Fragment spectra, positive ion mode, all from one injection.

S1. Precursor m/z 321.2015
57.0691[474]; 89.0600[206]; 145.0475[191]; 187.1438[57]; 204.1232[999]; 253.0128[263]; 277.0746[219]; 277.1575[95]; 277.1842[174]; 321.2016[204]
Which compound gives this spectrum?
Small ions: 89.0600 C4H9O2+, 57.0691 C4H9+. Often a marker: 89.0600 (polyethylene glycol unit); isomers are possible. Retention time: 922 s.

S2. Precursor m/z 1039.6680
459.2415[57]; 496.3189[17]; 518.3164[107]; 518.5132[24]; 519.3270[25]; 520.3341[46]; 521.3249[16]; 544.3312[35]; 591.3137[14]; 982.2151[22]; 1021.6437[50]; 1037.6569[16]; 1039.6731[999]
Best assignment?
Best ion formula, uncertain: C52H101N2O14P2+. Another ion of the same compound would help confirm this. Retention time: 489 s.

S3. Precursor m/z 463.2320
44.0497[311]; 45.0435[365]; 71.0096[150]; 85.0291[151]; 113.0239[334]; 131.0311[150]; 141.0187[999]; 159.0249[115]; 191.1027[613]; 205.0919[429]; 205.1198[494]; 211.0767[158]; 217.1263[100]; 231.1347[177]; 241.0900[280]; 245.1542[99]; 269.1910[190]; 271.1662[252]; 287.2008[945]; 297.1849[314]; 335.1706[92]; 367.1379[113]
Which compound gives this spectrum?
Best ion formula, uncertain: C25H35O8+. Retention time: 854 s.
Ranked candidates for C25H34O8 [M+H]+: 0.14 CC12CCC3C(CC=C4C=C(OC5OC(C(=O)O)C(O)C(O)C5O)CCC43C)C1CCC2=O | 0.86 something else
Peaks: m/z 85.0291 C4H5O2+ | m/z 113.0239 C5H5O3+ | m/z 141.0187 C6H5O4+ | m/z 211.0767 C14H11O2+ | m/z 241.0900 C8H17O8+ | m/z 245.1542 C16H21O2+ | m/z 269.1910 C19H25O+ | m/z 287.2008 C19H27O2+ | m/z 297.1849 C20H25O2+ | m/z 335.1706 C15H27O8+ | m/z 367.1379 C18H23O8+

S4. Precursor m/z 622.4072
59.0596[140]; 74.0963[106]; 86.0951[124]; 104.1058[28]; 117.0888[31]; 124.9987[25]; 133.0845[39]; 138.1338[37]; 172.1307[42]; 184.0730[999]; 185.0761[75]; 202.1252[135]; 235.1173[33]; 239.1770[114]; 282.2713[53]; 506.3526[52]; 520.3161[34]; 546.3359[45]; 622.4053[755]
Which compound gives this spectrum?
Probably PC 23:1;O, C31H60NO9P, as [M+H]+. Retention time: 482 s.
Peaks: m/z 74.0963 C4H12N+ | m/z 86.0951 C5H12N+ | m/z 184.0730 C5H15NO4P+ | m/z 239.1770 C11H28O3P+ | m/z 622.4053 C31H61NO9P+ precursor

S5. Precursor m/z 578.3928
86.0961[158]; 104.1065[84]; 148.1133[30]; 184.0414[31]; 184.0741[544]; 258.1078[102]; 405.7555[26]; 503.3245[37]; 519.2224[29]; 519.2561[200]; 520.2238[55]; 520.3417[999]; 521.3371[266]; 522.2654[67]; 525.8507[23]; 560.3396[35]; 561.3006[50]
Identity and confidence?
Small ions: 104.1065 C5H14NO+, 86.0961 C5H12N+. Retention time: 632 s.

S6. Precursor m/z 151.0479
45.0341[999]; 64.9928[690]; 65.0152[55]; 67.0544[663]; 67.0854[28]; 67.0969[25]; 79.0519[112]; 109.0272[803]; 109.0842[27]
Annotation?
Best ion formula, uncertain: C5H8N2NaO2+. Retention time: 1985 s.
Ranked candidates for C5H8N2O2 [M+Na]+: 0.21 5,6-dihydro thymine, CC1CNC(=O)NC1=O | 0.79 something else
Peaks: m/z 45.0341 C2H5O+ | m/z 67.0544 C5H7+

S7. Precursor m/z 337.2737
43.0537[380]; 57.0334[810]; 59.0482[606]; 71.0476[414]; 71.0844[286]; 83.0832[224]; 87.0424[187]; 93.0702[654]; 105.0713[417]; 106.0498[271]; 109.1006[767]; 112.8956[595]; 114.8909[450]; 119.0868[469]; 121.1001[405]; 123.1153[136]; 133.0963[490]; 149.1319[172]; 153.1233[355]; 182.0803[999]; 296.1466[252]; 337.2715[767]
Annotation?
Best ion formula, uncertain: C21H37O3+. Retention time: 745 s.

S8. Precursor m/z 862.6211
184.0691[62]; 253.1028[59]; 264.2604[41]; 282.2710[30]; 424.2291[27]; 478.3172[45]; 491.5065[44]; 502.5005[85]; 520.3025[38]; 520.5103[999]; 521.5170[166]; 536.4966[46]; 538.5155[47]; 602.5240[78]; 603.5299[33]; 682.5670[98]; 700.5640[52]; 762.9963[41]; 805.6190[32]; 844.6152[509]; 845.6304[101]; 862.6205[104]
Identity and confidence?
Ion C46H88NO13+, likely [M+H]+ of C46H87NO13; structure open. Likely class: Sphingolipids. Retention time: 528 s.
Peaks: m/z 253.1028 C20H13+ | m/z 502.5005 C34H64NO+ | m/z 520.5103 C34H66NO2+ | m/z 538.5155 C34H68NO3+ | m/z 844.6152 C46H86NO12+ | m/z 862.6205 C46H88NO13+ precursor

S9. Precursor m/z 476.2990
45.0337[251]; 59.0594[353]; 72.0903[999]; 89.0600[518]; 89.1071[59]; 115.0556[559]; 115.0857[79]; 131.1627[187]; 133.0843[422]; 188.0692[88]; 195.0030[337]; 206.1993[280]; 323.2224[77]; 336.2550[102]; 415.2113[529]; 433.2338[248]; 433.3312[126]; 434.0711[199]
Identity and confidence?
Small ions: 115.0857 C5H11N2O+, 89.1071 C4H13N2+, 89.0600 C4H9O2+, 59.0594 C2H7N2+, 45.0337 C2H5O+. Often a marker: 89.0600 (polyethylene glycol unit); isomers are possible. Retention time: 566 s.

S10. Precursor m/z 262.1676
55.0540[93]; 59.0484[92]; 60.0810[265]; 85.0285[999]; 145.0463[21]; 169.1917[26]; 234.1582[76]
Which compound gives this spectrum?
A weak lead: CAR 5:0;O, C12H23NO5, [M+H]+. Retention time: 923 s.
Peaks: m/z 55.0540 C4H7+ | m/z 59.0484 C3H7O+ | m/z 60.0810 C3H10N+ | m/z 85.0285 C4H5O2+

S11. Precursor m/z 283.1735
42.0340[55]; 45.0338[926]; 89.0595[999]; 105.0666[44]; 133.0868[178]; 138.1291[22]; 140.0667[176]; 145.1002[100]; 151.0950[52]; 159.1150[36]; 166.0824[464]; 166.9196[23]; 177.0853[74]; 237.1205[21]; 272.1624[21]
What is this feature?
[M+H]+ of C12H26O7; best candidate, uncertain: Hexaethylene glycol, OCCOCCOCCOCCOCCOCCO. Likely class: Organooxygen compounds. Retention time: 918 s.
Ranked candidates for C12H26O7 [M+H]+: 0.66 Hexaethylene glycol, OCCOCCOCCOCCOCCOCCO | 0.34 something else
Peaks: m/z 45.0338 C2H5O+ | m/z 89.0595 C4H9O2+ | m/z 133.0868 C6H13O3+ | m/z 145.1002 C11H13+

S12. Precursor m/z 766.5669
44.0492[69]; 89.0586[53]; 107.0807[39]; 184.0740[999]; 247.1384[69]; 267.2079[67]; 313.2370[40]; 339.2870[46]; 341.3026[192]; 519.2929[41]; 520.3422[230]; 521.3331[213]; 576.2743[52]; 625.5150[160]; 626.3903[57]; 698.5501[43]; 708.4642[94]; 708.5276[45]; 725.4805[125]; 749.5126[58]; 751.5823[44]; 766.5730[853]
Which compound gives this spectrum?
Small ions: 89.0586 C4H9O2+, 44.0492 C2H6N+. Retention time: 506 s.

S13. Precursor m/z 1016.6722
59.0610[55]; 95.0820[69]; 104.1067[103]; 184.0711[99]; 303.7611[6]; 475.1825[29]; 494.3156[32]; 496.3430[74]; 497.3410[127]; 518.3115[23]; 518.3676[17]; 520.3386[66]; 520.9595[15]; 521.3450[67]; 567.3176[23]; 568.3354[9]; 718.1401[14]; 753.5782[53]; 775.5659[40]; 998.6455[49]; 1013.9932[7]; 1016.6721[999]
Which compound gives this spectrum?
Small ions: 104.1067 C5H14NO+, 59.0610 C2H7N2+. Often a marker: 104.1067 (choline); isomers are possible. Retention time: 498 s.

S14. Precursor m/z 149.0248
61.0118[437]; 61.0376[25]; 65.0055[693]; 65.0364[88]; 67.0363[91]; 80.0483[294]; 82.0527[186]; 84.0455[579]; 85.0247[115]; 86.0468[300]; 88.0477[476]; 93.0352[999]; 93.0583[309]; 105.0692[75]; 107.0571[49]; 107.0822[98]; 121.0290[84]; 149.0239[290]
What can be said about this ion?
Small ions: 84.0455 C4H6NO+. Often a marker: 84.0455 (glutamate or glutamine fragment); isomers are possible. Retention time: 1992 s.

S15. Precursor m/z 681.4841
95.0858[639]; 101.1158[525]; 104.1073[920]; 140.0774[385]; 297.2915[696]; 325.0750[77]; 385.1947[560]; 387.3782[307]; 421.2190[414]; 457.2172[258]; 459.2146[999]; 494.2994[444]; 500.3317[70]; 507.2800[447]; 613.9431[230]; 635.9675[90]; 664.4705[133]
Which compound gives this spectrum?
Small ions: 104.1073 C5H14NO+, 95.0858 C7H11+. Often a marker: 104.1073 (choline); isomers are possible. Retention time: 1106 s.

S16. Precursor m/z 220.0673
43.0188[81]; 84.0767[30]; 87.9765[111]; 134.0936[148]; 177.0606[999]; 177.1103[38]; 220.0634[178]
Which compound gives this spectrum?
Precursor loses HNCO to 177.0606. Retention time: 2227 s.

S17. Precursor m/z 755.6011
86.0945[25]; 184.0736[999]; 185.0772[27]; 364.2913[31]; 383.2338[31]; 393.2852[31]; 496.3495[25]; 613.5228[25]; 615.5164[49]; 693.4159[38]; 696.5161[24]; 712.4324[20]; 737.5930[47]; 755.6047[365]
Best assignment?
Best ion formula, uncertain: C43H84N2O6P+. Likely class: Sphingolipids. Retention time: 449 s.
Peaks: m/z 184.0736 C5H15NO4P+ | m/z 737.5930 C43H82N2O5P+ | m/z 755.6047 C43H84N2O6P+ precursor

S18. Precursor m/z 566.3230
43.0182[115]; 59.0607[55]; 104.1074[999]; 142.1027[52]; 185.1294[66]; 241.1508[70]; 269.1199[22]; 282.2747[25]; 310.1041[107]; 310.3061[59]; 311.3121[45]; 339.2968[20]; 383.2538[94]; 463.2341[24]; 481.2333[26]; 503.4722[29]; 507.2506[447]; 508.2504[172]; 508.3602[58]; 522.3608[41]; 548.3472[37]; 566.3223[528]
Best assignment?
Probably LPC 20:4, C28H50NO7P, as [M+Na]+. Retention time: 525 s.
Peaks: m/z 43.0182 C2H3O+ | m/z 104.1074 C5H14NO+ | m/z 507.2506 C25H41NaO7P+ | m/z 566.3223 C28H50NNaO7P+ precursor

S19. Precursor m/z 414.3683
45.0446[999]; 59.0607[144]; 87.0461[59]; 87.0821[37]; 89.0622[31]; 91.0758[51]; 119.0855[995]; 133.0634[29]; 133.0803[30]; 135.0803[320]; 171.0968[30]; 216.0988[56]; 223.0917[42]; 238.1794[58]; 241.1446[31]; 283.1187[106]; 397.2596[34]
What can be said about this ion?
Small ions: 119.0855 C9H11+, 91.0758 C4H11O2+, 59.0607 C2H7N2+. Formula candidates: C23H48N3O3+ 0.08. Retention time: 1744 s.

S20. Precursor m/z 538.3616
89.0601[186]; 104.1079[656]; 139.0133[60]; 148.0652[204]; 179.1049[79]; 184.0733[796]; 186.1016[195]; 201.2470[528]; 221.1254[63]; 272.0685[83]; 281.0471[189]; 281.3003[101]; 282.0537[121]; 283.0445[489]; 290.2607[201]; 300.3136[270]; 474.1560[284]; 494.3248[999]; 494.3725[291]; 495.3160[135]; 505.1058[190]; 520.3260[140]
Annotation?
Precursor loses CO2 to 494.3725. Small ions: 139.0133 C5H3N2O3+, 104.1079 C5H14NO+, 89.0601 C4H9O2+. Often a marker: 104.1079 (choline), 89.0601 (polyethylene glycol unit); isomers are possible. Retention time: 768 s.

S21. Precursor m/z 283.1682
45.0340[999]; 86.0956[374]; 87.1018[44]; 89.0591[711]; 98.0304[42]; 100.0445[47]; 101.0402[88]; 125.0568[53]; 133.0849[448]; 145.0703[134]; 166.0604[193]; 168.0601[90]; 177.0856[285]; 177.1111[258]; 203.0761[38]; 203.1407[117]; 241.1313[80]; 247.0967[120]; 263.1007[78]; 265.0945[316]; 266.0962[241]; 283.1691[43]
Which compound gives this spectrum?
Small ions: 89.0591 C4H9O2+, 86.0956 C5H12N+, 45.0340 C2H5O+. Often a marker: 89.0591 (polyethylene glycol unit); isomers are possible. Retention time: 2124 s.

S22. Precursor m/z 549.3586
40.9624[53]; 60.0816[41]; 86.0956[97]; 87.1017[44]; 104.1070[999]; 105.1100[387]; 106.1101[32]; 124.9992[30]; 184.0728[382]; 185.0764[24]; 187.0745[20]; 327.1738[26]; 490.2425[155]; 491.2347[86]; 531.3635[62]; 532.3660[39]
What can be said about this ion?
Small ions: 104.1070 C5H14NO+, 86.0956 C5H12N+. Often a marker: 104.1070 (choline); isomers are possible. Retention time: 724 s.

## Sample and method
Organism or sample type: Homo sapiens
MS platform: 6545 Q-TOF LC/MS
Sample metadata: dose: 10 uL injection
Data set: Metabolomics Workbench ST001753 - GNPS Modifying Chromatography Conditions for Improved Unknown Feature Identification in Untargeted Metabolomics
